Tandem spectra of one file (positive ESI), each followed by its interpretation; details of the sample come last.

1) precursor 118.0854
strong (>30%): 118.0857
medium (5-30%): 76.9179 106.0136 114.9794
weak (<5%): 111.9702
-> Ion formula probably C5H12NO2+. This scan alone may not settle the call. It comes off at 7.1 min.

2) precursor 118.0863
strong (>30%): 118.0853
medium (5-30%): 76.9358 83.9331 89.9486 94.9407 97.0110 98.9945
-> Ion formula probably C5H12NO2+. This scan alone may not settle the call. It comes off at 5.9 min.

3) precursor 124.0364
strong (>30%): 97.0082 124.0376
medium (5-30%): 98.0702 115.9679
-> Ion formula probably C4H7NNaO2+. This scan alone may not settle the call. It comes off at 7.0 min.

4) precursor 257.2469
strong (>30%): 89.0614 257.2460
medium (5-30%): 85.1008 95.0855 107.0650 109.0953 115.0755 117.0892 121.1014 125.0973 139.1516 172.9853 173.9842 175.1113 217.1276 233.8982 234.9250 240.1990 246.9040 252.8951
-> Composition C16H33O2+; not identified further. This scan alone may not settle the call. It comes off at 6.8 min.

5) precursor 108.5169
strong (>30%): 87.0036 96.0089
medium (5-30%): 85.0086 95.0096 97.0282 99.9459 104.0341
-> No formula scored well. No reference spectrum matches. It comes off at 3.9 min.

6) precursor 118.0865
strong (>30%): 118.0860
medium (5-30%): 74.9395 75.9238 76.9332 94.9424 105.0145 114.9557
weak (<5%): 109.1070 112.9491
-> Ion formula probably C5H12NO2+. It comes off at 7.0 min.

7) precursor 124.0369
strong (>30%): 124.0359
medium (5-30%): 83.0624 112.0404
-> Ion formula probably C4H7NNaO2+. This scan alone may not settle the call. It comes off at 7.2 min.

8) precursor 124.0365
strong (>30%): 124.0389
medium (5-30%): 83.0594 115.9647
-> Ion formula probably C4H7NNaO2+. This scan alone may not settle the call. It comes off at 7.2 min.

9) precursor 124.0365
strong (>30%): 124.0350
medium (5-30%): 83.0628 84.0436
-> Ion formula probably C4H7NNaO2+. This scan alone may not settle the call. Confidence 0.62. It comes off at 7.3 min.
Assigned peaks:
  84.0436: C4H6NO+ (HNaO lost)
Candidates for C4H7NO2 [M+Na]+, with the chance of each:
  2-aminocyclopropane-1-carboxylic acid, NC1CC1C(=O)O: 14%
  something else: 86%

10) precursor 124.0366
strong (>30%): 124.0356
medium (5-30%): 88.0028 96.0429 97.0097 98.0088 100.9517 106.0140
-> Ion formula probably C4H7NNaO2+. This scan alone may not settle the call. It comes off at 6.8 min.

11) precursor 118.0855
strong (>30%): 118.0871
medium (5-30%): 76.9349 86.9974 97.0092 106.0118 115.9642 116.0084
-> Ion formula probably C5H12NO2+. This scan alone may not settle the call. It comes off at 5.9 min.

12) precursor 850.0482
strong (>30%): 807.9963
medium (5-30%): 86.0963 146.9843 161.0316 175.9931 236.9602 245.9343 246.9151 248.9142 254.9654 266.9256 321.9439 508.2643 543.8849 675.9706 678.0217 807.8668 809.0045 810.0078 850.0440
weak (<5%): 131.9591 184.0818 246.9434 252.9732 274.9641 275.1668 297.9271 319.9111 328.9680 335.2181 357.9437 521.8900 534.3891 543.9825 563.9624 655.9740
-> Mass differences fit C3H6 to 807.9963. Small ions: 86.0963 C5H12N+. No formula scored well. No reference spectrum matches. It comes off at 7.3 min.

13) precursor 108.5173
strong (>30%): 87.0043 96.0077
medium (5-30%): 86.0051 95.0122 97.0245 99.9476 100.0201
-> No formula scored well. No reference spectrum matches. It comes off at 4.2 min.

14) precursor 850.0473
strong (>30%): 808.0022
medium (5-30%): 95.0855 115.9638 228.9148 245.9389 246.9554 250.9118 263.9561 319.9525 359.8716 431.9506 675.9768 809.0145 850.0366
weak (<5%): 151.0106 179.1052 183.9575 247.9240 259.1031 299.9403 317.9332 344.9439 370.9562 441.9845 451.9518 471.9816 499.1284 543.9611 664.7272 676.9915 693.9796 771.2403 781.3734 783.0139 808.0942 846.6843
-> Mass differences fit C3H6 to 808.0022. Small ions: 95.0855 C7H11+. No formula scored well. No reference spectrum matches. It comes off at 5.5 min.

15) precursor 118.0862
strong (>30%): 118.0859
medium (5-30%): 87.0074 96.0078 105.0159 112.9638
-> Composition C5H12NO2+; not identified further. It comes off at 6.1 min.

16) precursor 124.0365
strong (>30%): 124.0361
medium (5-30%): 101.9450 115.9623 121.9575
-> Ion formula probably C4H7NNaO2+. This scan alone may not settle the call. It comes off at 7.0 min.

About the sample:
Run details: blank injection
